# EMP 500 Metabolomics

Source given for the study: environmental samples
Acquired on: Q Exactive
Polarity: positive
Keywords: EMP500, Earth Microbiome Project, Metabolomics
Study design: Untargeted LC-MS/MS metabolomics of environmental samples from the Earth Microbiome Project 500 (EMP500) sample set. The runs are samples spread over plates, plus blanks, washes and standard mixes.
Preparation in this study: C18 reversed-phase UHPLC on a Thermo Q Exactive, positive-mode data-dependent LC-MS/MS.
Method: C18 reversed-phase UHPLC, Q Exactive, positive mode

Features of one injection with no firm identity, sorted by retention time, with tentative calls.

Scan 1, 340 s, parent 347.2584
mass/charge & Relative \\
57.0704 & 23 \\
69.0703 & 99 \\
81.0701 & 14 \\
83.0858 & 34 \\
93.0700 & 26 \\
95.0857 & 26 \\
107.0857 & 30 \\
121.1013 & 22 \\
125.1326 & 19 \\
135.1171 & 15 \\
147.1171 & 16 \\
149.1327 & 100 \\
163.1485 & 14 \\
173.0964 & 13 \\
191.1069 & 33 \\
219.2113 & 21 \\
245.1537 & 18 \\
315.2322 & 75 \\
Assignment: Neutral losses: CH4O to 315.2322. Ion C22H35O3+, likely [M+H]+ of C22H34O3; structure open.
Ranked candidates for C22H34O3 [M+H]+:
  Volemolide, COC12CCC3(C)C(CCC3C(C)C=CC(C)C(C)C)C1=CC(=O)O2 (0.43)
  COC(=O)C1=CC(=O)CCC2(C)C1CCC2C(C)C=CC(C)C(C)C (0.06)
  Demethylincisterol A5, CC(=CC(C)C1CCC2C3=CC(=O)OC3(O)CCC21C)C(C)C(C)C (0.04)
  other (0.47)

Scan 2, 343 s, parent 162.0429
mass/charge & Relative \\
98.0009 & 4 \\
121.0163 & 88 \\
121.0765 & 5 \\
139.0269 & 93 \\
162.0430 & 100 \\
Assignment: Probably not a sample metabolite as such: calcium adduct ion, CaC2H10N4O2+.

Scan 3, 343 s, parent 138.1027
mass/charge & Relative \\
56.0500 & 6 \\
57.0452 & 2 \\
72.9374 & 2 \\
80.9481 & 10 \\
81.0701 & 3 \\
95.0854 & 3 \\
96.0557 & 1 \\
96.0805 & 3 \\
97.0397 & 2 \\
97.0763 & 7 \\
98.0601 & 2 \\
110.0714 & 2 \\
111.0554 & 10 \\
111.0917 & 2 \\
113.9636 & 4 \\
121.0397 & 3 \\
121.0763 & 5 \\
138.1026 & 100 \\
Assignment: Neutral losses: NH3 to 121.0763, HCN to 111.0917, C2H4 to 110.0714, C3H6 to 96.0557. Ion formula probably C7H12N3+.

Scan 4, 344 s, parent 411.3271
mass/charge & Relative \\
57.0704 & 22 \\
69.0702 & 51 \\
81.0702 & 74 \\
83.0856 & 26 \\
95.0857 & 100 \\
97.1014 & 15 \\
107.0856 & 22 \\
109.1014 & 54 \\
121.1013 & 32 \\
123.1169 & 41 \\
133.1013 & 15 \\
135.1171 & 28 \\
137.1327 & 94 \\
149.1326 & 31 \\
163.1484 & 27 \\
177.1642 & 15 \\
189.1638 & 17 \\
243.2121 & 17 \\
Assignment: Ion formula probably C28H43O2+. A better scan would help confirm this.

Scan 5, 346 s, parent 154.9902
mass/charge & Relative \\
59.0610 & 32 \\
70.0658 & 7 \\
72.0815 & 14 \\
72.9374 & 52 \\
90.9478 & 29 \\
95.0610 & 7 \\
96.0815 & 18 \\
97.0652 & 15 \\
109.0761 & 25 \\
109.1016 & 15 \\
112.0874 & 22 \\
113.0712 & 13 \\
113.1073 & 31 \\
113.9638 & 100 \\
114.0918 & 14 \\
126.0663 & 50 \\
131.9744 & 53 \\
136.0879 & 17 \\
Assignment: Probably not a sample metabolite as such: iron adduct ion, FeC4H7N2O+.

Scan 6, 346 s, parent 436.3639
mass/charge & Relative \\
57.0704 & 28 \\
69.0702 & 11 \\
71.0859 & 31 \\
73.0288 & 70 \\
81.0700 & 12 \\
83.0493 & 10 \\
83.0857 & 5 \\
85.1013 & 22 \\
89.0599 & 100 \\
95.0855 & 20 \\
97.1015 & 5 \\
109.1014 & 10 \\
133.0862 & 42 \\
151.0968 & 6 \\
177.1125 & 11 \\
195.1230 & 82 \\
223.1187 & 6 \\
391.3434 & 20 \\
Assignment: Neutral losses: CH3NO to 391.3434. Ion C23H50NO6+, likely [M+NH4]+ of C23H46O6; structure open. Class: Carboxylic acids and derivatives.
Ranked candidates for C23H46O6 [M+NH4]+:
  CCCCCCCCCCCCCCOCCOCCOCCOCCOC=O (in silico) (0.21)
  other (0.79)

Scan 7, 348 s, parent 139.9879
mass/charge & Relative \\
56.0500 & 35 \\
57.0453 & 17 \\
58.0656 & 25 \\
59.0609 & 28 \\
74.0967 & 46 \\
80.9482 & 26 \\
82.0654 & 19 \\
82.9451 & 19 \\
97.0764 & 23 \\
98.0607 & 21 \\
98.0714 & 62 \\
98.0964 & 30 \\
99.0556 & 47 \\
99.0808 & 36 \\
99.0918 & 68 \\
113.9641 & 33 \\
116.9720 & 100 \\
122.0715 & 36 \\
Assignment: Formula: undetermined. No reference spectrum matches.

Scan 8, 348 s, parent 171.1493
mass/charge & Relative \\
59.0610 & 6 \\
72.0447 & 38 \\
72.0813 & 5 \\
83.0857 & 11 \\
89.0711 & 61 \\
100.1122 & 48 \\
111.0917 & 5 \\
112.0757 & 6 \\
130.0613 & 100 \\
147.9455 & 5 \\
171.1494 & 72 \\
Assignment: Ion C9H19N2O+, likely [M+H]+ of C9H18N2O; structure open.

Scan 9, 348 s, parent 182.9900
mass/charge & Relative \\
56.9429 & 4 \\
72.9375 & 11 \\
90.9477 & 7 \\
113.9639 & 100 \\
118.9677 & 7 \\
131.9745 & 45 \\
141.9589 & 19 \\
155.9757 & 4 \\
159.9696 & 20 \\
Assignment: Reads as inorganic or metal-containing ion.

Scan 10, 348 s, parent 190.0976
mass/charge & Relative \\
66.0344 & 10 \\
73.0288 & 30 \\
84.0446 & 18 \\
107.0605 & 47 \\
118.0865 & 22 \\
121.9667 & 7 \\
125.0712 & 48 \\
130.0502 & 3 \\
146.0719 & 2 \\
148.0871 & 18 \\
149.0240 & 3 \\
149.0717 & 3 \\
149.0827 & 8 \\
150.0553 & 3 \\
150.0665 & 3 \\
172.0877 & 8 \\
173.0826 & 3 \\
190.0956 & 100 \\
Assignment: Neutral losses: H2O to 172.0877, C2H2O to 148.0871. Small ions: 107.0605 C6H7N2+, 84.0446 C4H6NO+, 66.0344 C4H4N+. Formula: undetermined. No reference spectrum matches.

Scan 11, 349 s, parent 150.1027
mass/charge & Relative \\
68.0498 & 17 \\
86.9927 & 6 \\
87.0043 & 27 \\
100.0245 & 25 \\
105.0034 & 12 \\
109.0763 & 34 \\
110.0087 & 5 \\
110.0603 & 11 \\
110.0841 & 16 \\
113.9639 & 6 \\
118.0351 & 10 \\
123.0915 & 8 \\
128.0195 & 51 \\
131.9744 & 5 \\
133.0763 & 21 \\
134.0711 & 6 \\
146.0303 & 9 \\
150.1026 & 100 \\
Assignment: Neutral losses: NH3 to 133.0763, HCN to 123.0915. Composition C8H12N3+; not identified further.

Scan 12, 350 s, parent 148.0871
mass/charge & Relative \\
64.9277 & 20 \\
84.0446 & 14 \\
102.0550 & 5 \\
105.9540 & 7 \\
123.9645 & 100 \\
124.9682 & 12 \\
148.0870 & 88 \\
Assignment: Composition C8H10N3+; not identified further. A better scan would help confirm this. Much of the strong signal is not assigned to this ion.

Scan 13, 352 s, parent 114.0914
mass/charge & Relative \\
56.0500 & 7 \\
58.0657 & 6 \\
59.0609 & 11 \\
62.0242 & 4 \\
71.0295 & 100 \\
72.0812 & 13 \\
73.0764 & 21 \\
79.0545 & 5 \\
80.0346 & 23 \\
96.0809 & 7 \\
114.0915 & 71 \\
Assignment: Neutral losses: C2H2O to 72.0812. Ion formula probably C6H12NO+. Much of the strong signal is not assigned to this ion.

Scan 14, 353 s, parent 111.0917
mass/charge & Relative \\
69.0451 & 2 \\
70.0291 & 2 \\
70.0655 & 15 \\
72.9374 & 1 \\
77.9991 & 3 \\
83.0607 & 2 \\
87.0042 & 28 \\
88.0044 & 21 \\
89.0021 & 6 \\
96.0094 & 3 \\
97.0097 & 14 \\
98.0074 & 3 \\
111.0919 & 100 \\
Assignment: Composition C6H11N2+; not identified further. A better scan would help confirm this.

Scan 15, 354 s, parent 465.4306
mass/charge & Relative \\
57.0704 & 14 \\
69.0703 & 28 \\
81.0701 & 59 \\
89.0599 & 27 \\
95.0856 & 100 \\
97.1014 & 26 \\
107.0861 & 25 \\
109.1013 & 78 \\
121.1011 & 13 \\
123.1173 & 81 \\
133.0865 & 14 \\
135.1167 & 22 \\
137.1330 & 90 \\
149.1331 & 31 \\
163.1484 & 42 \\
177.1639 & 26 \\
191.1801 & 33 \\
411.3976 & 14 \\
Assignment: Neutral losses: 3 H2O to 411.3976. Fragments: 137.1330 C10H17+, 123.1173 C9H15+, 109.1013 C8H13+, 95.0856 C7H11+. Ion C30H57O3+, likely [M+H]+ of C30H56O3; structure open.

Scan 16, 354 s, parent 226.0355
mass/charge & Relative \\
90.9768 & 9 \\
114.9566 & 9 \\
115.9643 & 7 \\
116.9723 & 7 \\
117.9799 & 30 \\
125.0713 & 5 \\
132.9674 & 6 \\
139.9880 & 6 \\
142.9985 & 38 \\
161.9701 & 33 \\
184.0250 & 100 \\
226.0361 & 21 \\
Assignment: Reads as inorganic or metal-containing ion. A better scan would help confirm this.

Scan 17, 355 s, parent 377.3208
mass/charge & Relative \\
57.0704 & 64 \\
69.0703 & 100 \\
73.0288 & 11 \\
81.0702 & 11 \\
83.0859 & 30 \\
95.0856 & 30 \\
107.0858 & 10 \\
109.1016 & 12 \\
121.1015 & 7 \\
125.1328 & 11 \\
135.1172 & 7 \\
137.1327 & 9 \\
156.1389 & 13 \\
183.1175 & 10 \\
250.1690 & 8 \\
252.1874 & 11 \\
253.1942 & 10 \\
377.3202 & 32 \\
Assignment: Ion C28H41+, likely [M+H-2H2O]+ of C28H44O2; structure open. Class: Steroids and steroid derivatives.
Ranked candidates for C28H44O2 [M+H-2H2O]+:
  5,6-Epoxyergosterol, CC(C)C(C)C=CC(C)C1CCC2C3=CC4OC45CC(O)CCC5(C)C3CCC21C (0.20)
  CC(C)C(C)C=CC(C)C1CCC2C3=CCC4(O)CC(O)CCC4(C)C3=CCC21C (in silico) (0.04)
  CC(C)C(C)C=CC(C)C1CCC2C3=CC(O)C4=CC(O)CCC4(C)C3CCC21C (in silico) (0.04)
  other (0.72)

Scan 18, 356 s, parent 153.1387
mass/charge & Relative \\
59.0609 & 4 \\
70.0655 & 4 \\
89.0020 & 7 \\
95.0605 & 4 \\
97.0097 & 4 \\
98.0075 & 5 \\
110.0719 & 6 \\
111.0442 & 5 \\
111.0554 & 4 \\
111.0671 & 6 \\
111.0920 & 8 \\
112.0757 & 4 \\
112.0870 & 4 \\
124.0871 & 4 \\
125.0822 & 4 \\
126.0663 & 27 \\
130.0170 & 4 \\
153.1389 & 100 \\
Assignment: Neutral losses: C3H6 to 111.0920. Ion formula probably C9H17N2+. A better scan would help confirm this.

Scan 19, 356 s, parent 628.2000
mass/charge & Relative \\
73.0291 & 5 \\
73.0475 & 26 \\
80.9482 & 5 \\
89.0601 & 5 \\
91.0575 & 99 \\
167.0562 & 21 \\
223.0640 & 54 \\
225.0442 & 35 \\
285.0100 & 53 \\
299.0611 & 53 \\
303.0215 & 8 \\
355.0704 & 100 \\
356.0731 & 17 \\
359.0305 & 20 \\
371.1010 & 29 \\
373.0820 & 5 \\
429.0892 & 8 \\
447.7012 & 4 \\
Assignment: Reads as siloxane background ion.

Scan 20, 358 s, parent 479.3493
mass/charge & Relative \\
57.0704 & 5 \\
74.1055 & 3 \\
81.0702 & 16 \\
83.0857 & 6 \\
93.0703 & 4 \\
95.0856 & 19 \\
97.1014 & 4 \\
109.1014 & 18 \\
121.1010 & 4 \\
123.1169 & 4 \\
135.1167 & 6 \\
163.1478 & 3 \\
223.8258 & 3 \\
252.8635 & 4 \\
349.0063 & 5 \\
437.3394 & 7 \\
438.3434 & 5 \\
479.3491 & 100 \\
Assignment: Neutral losses: C2H2O to 437.3394. Ion C30H48NaO3+, likely [M+Na]+ of C30H48O3; structure open. Another ion of the same compound would help confirm this.

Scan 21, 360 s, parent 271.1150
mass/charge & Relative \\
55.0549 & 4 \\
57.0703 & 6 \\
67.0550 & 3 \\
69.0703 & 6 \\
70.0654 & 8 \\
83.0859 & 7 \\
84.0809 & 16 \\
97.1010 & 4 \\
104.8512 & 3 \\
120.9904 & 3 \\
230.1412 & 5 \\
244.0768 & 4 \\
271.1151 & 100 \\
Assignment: Reads as inorganic or metal-containing ion. A better scan would help confirm this.

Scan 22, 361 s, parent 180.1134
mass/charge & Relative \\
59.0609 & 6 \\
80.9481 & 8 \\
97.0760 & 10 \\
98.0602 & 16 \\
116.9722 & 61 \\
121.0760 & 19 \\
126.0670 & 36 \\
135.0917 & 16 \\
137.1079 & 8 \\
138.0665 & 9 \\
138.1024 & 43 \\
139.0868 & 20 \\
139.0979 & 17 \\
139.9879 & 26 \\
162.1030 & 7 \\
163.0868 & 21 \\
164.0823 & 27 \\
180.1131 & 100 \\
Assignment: Neutral losses: NH3 to 163.0868, C2H2O to 138.1024, C3H6 to 138.0665, CH3NO to 135.0917. Peaks explained: 164.0823 C8H10N3O+, 163.0868 C9H11N2O+, 139.0868 C7H11N2O+, 138.1024 C7H12N3+, 126.0670 C5H8N3O+, 121.0760 C7H9N2+. Ion formula probably C9H14N3O+.

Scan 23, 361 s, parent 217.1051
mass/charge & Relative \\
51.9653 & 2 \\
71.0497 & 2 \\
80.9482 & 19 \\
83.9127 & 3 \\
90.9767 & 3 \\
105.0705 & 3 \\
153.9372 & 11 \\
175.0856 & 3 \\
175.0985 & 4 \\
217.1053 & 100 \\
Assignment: Reads as inorganic or metal-containing ion.

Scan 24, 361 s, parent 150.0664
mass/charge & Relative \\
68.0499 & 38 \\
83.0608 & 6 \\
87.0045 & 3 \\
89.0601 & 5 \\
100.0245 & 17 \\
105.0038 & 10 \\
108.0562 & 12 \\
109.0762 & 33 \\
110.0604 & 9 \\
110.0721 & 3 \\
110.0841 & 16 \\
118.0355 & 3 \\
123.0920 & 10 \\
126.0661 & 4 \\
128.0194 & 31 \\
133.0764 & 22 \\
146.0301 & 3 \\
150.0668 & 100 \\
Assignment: Neutral losses: C2H2O to 108.0562. Ion formula probably C7H8N3O+. A better scan would help confirm this.

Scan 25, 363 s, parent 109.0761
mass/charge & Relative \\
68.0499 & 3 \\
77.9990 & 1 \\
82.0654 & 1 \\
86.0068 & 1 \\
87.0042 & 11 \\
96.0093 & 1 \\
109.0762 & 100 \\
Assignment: Ion C6H9N2+, likely [M+H]+ of C6H8N2; structure open.
